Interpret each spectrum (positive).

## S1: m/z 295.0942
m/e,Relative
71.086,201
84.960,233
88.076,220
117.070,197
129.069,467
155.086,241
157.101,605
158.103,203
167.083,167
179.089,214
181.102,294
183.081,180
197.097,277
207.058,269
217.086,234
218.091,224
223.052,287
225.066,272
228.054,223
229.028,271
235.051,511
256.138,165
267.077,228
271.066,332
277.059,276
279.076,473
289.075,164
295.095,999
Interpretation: Tentative composition C16H16NaO4+. Retention 853 s.

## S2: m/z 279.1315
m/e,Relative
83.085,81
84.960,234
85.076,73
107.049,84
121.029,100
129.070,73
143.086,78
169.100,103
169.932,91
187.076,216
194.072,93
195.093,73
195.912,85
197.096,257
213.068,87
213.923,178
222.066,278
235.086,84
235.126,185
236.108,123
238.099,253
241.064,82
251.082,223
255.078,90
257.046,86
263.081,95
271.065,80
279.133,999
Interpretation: Tentative composition C12H20N2NaO4+. This ion alone may not settle the call. Some main peaks are unassigned, so the spectrum may be mixed. Retention 854 s.

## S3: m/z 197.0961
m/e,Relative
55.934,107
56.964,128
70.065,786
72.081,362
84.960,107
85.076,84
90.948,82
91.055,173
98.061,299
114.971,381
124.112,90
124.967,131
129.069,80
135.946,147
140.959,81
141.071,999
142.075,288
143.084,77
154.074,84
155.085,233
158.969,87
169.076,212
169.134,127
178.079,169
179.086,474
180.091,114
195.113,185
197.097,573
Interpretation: Neutral losses: H2O to 179.086, C2H2O to 155.085. Low-mass fragments fit 155.085 C12H11+, 141.071 C11H9+, 124.112 C8H14N+, 91.055 C7H7+, 72.081 C4H10N+. Possible markers: 91.055 (benzyl or tropylium). No formula scored well. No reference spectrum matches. Retention 855 s.

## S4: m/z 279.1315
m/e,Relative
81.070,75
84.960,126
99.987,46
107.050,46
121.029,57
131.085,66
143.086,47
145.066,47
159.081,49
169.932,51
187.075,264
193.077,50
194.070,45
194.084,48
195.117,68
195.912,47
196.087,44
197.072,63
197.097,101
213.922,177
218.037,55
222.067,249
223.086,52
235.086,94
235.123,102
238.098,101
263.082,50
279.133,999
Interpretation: Composition C12H20N2NaO4+; not identified further. This ion alone may not settle the call. Retention 855 s.

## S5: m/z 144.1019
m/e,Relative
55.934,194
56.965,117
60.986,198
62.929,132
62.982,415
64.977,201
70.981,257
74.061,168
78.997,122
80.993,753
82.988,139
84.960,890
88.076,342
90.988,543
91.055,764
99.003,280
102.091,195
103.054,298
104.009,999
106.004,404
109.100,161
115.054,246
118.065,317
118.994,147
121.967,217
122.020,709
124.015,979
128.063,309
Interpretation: Tentative composition C7H14NO2+. The call may need more than this one scan. Some main peaks are unassigned, so the spectrum may be mixed. Retention 857 s.

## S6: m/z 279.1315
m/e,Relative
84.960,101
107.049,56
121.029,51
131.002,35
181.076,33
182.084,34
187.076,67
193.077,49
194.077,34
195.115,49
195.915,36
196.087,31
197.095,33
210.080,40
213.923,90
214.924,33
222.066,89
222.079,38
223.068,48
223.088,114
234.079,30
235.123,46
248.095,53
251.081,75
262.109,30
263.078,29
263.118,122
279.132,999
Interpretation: Composition C12H20N2NaO4+; not identified further. This ion alone may not settle the call. Retention 859 s.

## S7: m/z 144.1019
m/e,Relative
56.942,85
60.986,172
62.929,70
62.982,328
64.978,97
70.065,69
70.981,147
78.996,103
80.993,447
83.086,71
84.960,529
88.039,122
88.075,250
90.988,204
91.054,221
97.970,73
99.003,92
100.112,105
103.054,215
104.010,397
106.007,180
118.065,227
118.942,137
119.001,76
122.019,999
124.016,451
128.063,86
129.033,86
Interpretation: Tentative composition C7H14NO2+. The call may need more than this one scan. Some main peaks are unassigned, so the spectrum may be mixed. Retention 859 s.

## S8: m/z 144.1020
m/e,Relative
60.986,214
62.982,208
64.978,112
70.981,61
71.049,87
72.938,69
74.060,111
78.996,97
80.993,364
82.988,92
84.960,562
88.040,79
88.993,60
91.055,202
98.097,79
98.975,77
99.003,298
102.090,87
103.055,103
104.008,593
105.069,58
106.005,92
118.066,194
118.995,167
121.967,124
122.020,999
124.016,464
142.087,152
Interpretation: Low-mass fragments fit 142.087 C7H12NO2+, 98.097 C6H12N+, 88.040 C3H6NO2+, 74.060 C3H8NO+. No formula scored well. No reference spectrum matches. Retention 860 s.

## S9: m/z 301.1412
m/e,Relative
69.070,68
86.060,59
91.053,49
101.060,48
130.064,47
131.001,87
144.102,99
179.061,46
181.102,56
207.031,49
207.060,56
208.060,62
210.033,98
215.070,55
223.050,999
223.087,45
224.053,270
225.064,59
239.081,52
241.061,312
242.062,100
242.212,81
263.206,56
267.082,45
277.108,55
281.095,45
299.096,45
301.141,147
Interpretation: Low-mass fragments fit 144.102 C7H14NO2+, 86.060 C4H8NO+, 69.070 C5H9+. No formula scored well. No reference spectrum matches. Retention 862 s.

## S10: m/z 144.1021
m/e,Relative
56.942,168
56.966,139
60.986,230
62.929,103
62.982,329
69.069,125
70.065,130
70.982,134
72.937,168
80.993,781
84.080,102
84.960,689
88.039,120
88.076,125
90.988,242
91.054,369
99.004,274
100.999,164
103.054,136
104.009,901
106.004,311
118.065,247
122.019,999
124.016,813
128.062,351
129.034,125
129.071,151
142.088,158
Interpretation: Neutral losses: C4H8 to 88.039, C2H4O2 to 84.080, C2H5NO2 to 69.069. Low-mass fragments fit 88.076 C4H10NO+, 88.039 C3H6NO2+, 84.080 C5H10N+, 70.065 C4H8N+, 69.069 C5H9+. No formula scored well. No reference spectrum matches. Retention 862 s.

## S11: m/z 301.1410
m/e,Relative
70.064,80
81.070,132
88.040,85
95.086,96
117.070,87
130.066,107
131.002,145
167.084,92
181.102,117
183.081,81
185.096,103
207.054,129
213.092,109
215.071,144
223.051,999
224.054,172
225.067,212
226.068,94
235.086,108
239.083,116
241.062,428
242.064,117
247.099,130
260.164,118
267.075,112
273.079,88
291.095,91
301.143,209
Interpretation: Low-mass fragments fit 117.070 C9H9+, 95.086 C7H11+, 88.040 C3H6NO2+, 81.070 C6H9+. No formula scored well. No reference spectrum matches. Retention 863 s.

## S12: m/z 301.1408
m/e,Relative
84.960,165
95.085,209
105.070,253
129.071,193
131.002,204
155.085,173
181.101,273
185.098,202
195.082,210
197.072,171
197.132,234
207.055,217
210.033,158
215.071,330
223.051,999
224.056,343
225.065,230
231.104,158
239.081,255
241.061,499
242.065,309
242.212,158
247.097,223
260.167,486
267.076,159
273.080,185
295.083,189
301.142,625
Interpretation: Low-mass fragments fit 105.070 C8H9+, 95.085 C7H11+. No formula scored well. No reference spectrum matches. Retention 865 s.

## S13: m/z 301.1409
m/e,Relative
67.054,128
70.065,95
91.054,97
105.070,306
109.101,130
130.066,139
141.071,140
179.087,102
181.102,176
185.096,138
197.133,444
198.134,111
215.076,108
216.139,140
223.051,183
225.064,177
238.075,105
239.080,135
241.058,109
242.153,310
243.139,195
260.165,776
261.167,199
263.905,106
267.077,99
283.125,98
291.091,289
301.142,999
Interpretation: Low-mass fragments fit 109.101 C8H13+, 105.070 C8H9+, 91.054 C7H7+, 70.065 C4H8N+. No formula scored well. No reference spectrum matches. Retention 868 s.

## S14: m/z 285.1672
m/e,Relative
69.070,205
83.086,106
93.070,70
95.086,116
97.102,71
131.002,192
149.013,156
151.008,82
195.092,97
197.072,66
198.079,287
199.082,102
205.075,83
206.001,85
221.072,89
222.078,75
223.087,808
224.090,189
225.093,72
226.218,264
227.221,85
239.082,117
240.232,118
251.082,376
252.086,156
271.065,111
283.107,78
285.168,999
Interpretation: Low-mass fragments fit 97.102 C7H13+, 95.086 C7H11+, 93.070 C7H9+, 83.086 C6H11+, 69.070 C5H9+. No formula scored well. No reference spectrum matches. Retention 870 s.

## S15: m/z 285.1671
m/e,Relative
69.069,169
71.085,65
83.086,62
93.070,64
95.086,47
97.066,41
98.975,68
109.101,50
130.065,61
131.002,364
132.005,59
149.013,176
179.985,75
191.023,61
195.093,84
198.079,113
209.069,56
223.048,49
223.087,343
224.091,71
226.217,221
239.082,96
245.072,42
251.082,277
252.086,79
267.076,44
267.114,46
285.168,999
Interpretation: Low-mass fragments fit 130.065 C9H8N+, 109.101 C8H13+, 95.086 C7H11+, 93.070 C7H9+, 83.086 C6H11+, 71.085 C5H11+, 69.069 C5H9+. Possible markers: 130.065 (indole methylene). No formula scored well. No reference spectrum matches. Retention 871 s.

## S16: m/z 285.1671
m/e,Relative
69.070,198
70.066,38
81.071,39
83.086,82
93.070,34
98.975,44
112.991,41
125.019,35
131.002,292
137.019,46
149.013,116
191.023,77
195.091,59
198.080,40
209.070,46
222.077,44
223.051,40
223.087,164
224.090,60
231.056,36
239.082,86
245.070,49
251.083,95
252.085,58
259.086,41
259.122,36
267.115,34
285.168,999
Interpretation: Low-mass fragments fit 93.070 C7H9+, 83.086 C6H11+, 81.071 C6H9+, 70.066 C4H8N+, 69.070 C5H9+. No formula scored well. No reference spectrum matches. Retention 872 s.

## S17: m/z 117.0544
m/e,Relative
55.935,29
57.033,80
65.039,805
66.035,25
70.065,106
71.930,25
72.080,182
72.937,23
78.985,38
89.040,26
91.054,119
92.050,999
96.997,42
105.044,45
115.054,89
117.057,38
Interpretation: Low-mass fragments fit 65.039 C5H5+, 57.033 C3H5O+. No formula scored well. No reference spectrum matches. Retention 873 s.

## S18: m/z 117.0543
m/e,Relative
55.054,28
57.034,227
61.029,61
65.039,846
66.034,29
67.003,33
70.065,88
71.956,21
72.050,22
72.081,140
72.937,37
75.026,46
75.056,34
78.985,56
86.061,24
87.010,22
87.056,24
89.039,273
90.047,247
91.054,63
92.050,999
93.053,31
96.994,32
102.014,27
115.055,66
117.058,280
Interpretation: Tentative composition C5H9O3+. The call may need more than this one scan. Some main peaks are unassigned, so the spectrum may be mixed. Retention 877 s.

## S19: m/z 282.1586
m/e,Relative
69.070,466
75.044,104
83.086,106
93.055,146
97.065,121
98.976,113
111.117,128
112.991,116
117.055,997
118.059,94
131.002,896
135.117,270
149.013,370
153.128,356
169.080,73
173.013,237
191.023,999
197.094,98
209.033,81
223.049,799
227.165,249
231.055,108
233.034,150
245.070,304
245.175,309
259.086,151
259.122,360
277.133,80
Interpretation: Low-mass fragments fit 153.128 C10H17O+, 135.117 C10H15+, 117.055 C5H9O3+, 111.117 C8H15+, 97.065 C6H9O+, 93.055 C3H9O3+, 83.086 C6H11+, 75.044 C3H7O2+, 69.070 C5H9+. No formula scored well. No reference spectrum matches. Retention 878 s.

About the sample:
Source: Pseudomonas aurantiaca
MS platform: maXis
Preparation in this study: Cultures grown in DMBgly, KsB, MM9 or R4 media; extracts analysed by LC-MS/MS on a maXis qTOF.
Study design: Paired omics dataset of Pseudomonas, Streptomyces and Nocardia strains grown in different media, with medium controls and blanks. Metabolites were profiled by LC-MS for molecular networking.
Sample: medium: KsB; strain: PB-St2
Dataset: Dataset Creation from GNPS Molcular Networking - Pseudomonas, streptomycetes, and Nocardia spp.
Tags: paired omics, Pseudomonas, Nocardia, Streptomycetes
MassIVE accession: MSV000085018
